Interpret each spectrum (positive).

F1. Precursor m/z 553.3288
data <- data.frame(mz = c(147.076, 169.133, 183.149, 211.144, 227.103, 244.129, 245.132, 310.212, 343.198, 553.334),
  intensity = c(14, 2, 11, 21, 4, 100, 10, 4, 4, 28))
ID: [M+H]+ of C26H44N6O7; a weak lead is CC(C)CC(N)C(=O)N1CCCC1C(=O)NC(C(=O)N1CCCC1C(=O)NC(CCC(N)=O)C(=O)O)C(C)C or something close to it. (p = 0.54). tR 256 s.
Chance of each structure for C26H44N6O7 [M+H]+: CC(C)CC(N)C(=O)N1CCCC1C(=O)NC(C(=O)N1CCCC1C(=O)NC(CCC(N)=O)C(=O)O)C(C)C, p=0.54 | CCC(C)C(N)C(=O)N1CCCC1C(=O)NC(C(=O)N1CCCC1C(=O)NC(CCC(N)=O)C(=O)O)C(C)C (in silico), p=0.07 | not listed, p=0.39
Assigned peaks: 553.334: C26H45N6O7+ precursor | 211.144: C11H19N2O2+ | 183.149: C10H19N2O+ | 147.076: C5H11N2O3+

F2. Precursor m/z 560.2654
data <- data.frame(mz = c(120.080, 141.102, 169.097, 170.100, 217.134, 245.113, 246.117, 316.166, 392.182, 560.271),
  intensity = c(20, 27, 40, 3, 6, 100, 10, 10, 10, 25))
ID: Likely CC(N)C(=O)N1CCCC1C(=O)NC(Cc1ccccc1)C(=O)N1CCCC1C(=O)NC(CCC(=O)O)C(=O)O or a close isomer (C27H37N5O8, [M+H]+). Likely class: Polypeptides. (p = 0.78). tR 262 s.
Chance of each structure for C27H37N5O8 [M+H]+: CC(N)C(=O)N1CCCC1C(=O)NC(Cc1ccccc1)C(=O)N1CCCC1C(=O)NC(CCC(=O)O)C(=O)O, p=0.78 | not listed, p=0.22
Assigned peaks: 560.271: C27H38N5O8+ precursor | 217.134: C13H17N2O+ | 169.097: C8H13N2O2+ | 141.102: C7H13N2O+

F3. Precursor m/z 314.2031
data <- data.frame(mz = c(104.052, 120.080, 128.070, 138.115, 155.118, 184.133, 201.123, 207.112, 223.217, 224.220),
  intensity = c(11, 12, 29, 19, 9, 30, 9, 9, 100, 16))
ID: Composition C15H28N3O4+; not identified further. Likely class: Carboxylic acids and derivatives. This scan alone may not settle the call. (p = 0.94). tR 264 s.
Assigned peaks: 223.217: C14H27N2+ | 201.123: C9H17N2O3+ | 184.133: C10H18NO2+ | 155.118: C8H15N2O+ | 128.070: C6H10NO2+

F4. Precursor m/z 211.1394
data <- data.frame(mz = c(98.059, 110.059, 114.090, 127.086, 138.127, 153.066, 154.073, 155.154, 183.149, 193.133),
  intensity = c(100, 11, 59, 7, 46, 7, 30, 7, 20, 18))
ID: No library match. Formula: undetermined. Small ions: 155.154 C9H19N2+. tR 266 s.

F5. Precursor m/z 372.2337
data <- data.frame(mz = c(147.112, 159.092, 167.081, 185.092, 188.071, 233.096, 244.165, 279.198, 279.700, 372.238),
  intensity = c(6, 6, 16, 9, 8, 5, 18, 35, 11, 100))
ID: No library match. Formula: undetermined. tR 267 s.

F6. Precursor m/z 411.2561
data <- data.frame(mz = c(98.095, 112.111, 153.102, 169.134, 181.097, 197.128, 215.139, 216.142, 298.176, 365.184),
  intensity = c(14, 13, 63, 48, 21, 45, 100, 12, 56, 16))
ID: Likely formula C20H34N4O5 ([M+H]+, ion C20H35N4O5+). (p = 0.85). tR 268 s.
Assigned peaks: 215.139: C10H19N2O3+ | 197.128: C10H17N2O2+ | 181.097: C9H13N2O2+ | 169.134: C9H17N2O+ | 153.102: C8H13N2O+ | 112.111: C7H14N+ | 98.095: C6H12N+

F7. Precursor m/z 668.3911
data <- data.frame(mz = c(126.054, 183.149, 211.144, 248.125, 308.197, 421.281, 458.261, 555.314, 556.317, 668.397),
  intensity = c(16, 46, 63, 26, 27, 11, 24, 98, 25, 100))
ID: [M+H]+ of C31H53N7O9; a weak lead is CCC(C)C(N)C(=O)N1CCCC1C(=O)N1CCCC1C(=O)NC(CC(C)C)C(=O)NC(C(=O)NC(CCC(N)=O)C(=O)O)C(C)O or something close to it. Likely class: Polypeptides. (p = 0.52). tR 272 s.
Chance of each structure for C31H53N7O9 [M+H]+: CCC(C)C(N)C(=O)N1CCCC1C(=O)N1CCCC1C(=O)NC(CC(C)C)C(=O)NC(C(=O)NC(CCC(N)=O)C(=O)O)C(C)O, p=0.37 | CCC(C)C(N)C(=O)N1CCCC1C(=O)N1CCCC1C(=O)NC(C(=O)NC(C(=O)NC(CCC(N)=O)C(=O)O)C(C)O)C(C)CC (in silico), p=0.03 | not listed, p=0.60
Assigned peaks: 668.397: C31H54N7O9+ precursor | 211.144: C11H19N2O2+ | 183.149: C10H19N2O+ | 126.054: C6H8NO2+

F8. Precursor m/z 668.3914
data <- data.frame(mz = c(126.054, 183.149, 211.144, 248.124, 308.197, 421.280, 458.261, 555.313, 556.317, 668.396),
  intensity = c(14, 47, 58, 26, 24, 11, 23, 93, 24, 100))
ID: [M+H]+ of C31H53N7O9; a weak lead is CCC(C)C(N)C(=O)N1CCCC1C(=O)N1CCCC1C(=O)NC(CC(C)C)C(=O)NC(C(=O)NC(CCC(N)=O)C(=O)O)C(C)O or something close to it. Likely class: Polypeptides. (p = 0.52). tR 279 s.
Chance of each structure for C31H53N7O9 [M+H]+: CCC(C)C(N)C(=O)N1CCCC1C(=O)N1CCCC1C(=O)NC(CC(C)C)C(=O)NC(C(=O)NC(CCC(N)=O)C(=O)O)C(C)O, p=0.37 | CCC(C)C(N)C(=O)N1CCCC1C(=O)N1CCCC1C(=O)NC(C(=O)NC(C(=O)NC(CCC(N)=O)C(=O)O)C(C)O)C(C)CC (in silico), p=0.03 | not listed, p=0.60
Assigned peaks: 668.396: C31H54N7O9+ precursor | 211.144: C11H19N2O2+ | 183.149: C10H19N2O+ | 126.054: C6H8NO2+

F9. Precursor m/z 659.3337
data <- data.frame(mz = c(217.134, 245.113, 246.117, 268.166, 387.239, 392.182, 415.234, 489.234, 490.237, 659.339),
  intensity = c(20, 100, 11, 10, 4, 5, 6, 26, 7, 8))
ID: Likely CC(NC(=O)C(N)C(C)C)C(=O)N1CCCC1C(=O)NC(Cc1ccccc1)C(=O)N1CCCC1C(=O)NC(CCC(=O)O)C(=O)O or a close isomer (C32H46N6O9, [M+H]+). Likely class: Carboxylic acids and derivatives. (p = 0.80). tR 286 s.
Chance of each structure for C32H46N6O9 [M+H]+: CC(NC(=O)C(N)C(C)C)C(=O)N1CCCC1C(=O)NC(Cc1ccccc1)C(=O)N1CCCC1C(=O)NC(CCC(=O)O)C(=O)O, p=0.80 | not listed, p=0.20
Assigned peaks: 659.339: C32H47N6O9+ precursor | 217.134: C13H17N2O+

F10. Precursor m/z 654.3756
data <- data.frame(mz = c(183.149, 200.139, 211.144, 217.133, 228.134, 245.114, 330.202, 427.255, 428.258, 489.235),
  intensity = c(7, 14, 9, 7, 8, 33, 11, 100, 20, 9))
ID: [M+H]+ of C30H51N7O9; a weak lead is CCC(C)C(NC(=O)C(N)CC(N)=O)C(=O)N1CCCC1C(=O)N1CCCC1C(=O)NC(CC(C)C)C(=O)NC(C(=O)O)C(C)O or something close to it. Likely class: Polypeptides. (p = 0.52). tR 289 s.
Chance of each structure for C30H51N7O9 [M+H]+: CCC(C)C(NC(=O)C(N)CC(N)=O)C(=O)N1CCCC1C(=O)N1CCCC1C(=O)NC(CC(C)C)C(=O)NC(C(=O)O)C(C)O, p=0.37 | CC(C)CC(NC(=O)C1CCCN1C(=O)C1CCCN1C(=O)C(CC(C)C)NC(=O)C(N)CC(N)=O)C(=O)NC(C(=O)O)C(C)O, p=0.06 | not listed, p=0.57
Assigned peaks: 217.133: C13H17N2O+ | 211.144: C11H19N2O2+ | 200.139: C9H18N3O2+ | 183.149: C10H19N2O+

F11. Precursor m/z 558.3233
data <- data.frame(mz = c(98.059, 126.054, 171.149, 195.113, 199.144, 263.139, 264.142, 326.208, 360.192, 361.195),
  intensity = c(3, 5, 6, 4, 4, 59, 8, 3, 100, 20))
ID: Likely CC(C)C(N)C(=O)NC(C(=O)N1CCCC1C(=O)N1CCCC1C(=O)NC(Cc1ccccc1)C(=O)O)C(C)C or a close isomer (C29H43N5O6, [M+H]+). Likely class: Polypeptides. (p = 0.78). tR 315 s.
Chance of each structure for C29H43N5O6 [M+H]+: CC(C)C(N)C(=O)NC(C(=O)N1CCCC1C(=O)N1CCCC1C(=O)NC(Cc1ccccc1)C(=O)O)C(C)C, p=0.78 | not listed, p=0.22
Assigned peaks: 360.192: C19H26N3O4+ | 199.144: C10H19N2O2+ | 171.149: C9H19N2O+ | 126.054: C6H8NO2+

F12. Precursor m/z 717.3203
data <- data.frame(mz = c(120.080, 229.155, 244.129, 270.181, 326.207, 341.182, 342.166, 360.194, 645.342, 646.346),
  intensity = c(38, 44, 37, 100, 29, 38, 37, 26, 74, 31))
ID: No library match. Formula: undetermined. tR 318 s.

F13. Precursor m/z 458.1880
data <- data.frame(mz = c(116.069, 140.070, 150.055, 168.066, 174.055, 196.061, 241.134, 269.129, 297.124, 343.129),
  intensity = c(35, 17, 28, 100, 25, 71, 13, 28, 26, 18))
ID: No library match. Tentative formulas, best first: C23H28N3O7+ (96% of fragment height). Small ions: 116.069 C5H10NO2+. tR 327 s.

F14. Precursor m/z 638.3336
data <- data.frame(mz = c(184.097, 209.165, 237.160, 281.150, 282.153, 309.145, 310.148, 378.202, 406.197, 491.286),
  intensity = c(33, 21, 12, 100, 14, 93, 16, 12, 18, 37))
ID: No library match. Formula: undetermined. tR 375 s.

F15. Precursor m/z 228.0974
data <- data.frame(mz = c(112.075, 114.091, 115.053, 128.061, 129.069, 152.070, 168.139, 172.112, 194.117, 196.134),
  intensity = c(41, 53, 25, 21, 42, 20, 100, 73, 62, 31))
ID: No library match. Formula: undetermined. tR 399 s.

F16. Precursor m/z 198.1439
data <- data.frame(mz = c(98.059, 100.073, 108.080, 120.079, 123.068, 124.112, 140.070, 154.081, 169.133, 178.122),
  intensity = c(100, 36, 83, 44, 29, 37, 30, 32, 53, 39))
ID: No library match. Formula: undetermined. tR 435 s.

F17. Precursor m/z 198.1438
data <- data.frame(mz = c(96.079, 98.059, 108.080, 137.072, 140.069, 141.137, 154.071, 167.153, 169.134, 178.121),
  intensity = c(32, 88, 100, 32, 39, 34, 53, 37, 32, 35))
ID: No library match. Formula: undetermined. Small ions: 141.137 C8H17N2+. tR 445 s.

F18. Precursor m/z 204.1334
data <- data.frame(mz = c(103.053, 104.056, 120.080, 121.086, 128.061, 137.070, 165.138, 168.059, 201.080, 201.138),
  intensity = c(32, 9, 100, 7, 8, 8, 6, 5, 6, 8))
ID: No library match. Tentative formulas, best first: C8H18N3O3+ (48% of fragment height). tR 450 s.

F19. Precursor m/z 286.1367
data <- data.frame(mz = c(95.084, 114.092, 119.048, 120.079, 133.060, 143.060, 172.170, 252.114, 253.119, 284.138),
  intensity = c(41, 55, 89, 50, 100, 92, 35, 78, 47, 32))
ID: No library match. Tentative formulas, best first: C12H20N3O5+ (76% of fragment height). tR 454 s.

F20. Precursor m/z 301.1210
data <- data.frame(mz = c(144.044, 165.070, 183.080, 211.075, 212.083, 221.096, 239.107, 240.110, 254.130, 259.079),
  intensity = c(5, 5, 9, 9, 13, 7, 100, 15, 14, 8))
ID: Reads as calcium adduct ion (CaC12H23NO5+). (p = 0.69). tR 459 s.

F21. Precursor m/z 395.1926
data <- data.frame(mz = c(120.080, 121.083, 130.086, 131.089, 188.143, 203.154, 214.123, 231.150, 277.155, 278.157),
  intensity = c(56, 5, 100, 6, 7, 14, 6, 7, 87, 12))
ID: Ion formula probably C23H27N2O4+. (p = 0.51). tR 473 s.
Assigned peaks: 231.150: C14H19N2O+ | 214.123: C14H16NO+ | 203.154: C13H19N2+ | 188.143: C13H18N+ | 130.086: C6H12NO2+

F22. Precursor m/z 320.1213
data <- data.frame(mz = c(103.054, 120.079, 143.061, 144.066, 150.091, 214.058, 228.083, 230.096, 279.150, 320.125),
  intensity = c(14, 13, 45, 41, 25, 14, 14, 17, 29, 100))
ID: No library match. Formula: undetermined. tR 474 s.

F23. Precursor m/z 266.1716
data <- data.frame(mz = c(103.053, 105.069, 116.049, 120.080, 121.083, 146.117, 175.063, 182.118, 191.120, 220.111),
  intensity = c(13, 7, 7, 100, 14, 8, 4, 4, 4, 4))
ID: Likely formula C15H23NO3 ([M+H]+, ion C15H24NO3+). (p = 0.83). tR 477 s.
Assigned peaks: 182.118: C10H16NO2+ | 146.117: C7H16NO2+ | 116.049: C8H6N+ | 105.069: C8H9+ | 103.053: C8H7+

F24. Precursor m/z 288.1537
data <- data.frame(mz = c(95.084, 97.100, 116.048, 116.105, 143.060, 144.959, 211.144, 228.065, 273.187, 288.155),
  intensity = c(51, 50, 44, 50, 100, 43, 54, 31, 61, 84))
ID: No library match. Formula: undetermined. Small ions: 97.100 C7H13+. tR 486 s.

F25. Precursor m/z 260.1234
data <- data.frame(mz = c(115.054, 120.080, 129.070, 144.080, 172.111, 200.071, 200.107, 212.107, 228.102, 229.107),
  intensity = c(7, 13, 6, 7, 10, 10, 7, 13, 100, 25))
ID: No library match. Tentative formulas, best first: C15H18NO3+ (93% of fragment height). tR 488 s.

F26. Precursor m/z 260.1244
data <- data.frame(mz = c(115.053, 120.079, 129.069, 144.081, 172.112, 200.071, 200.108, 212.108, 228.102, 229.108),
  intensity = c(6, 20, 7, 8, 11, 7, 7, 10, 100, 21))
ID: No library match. Tentative formulas, best first: C15H18NO3+ (97% of fragment height). tR 492 s.

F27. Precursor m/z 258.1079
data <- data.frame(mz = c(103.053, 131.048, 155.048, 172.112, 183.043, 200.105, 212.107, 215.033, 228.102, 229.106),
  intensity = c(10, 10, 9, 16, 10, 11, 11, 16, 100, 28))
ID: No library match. Tentative formulas, best first: C15H16NO3+ (84% of fragment height). tR 493 s.

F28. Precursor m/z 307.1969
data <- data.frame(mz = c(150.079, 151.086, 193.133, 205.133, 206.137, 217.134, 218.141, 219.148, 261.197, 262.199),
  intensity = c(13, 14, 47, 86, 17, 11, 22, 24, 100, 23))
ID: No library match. Tentative formulas, best first: C17H27N2O3+ (76% of fragment height). tR 502 s.

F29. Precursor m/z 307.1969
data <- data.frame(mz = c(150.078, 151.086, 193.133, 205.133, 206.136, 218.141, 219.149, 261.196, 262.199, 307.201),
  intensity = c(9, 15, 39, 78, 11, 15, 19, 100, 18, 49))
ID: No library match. Tentative formulas, best first: C17H27N2O3+ (81% of fragment height). tR 504 s.

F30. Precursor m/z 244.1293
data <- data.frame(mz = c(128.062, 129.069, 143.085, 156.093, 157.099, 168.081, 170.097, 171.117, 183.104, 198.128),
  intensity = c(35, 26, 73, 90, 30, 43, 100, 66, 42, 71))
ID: Likely formula C15H17NO2 ([M+H]+, ion C15H18NO2+). (p = 0.73). tR 505 s.
Assigned peaks: 198.128: C14H16N+ | 171.117: C13H15+ | 170.097: C12H12N+ | 168.081: C12H10N+ | 157.099: C12H13+ | 143.085: C11H11+ | 129.069: C10H9+

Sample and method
Species: Photorhabdus or Xenorhabdus
Acquired on: impact
Preparation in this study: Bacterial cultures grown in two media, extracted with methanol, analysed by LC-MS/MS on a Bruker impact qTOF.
This injection: extract: methanol; method: Bruker impact qTOF LC-MS/MS; material: bacterial culture extract
Study: PhotoXeno Thai screen
Keywords: Thailand, Bacteria, Xenorhabdus, Photorhabdus
Repository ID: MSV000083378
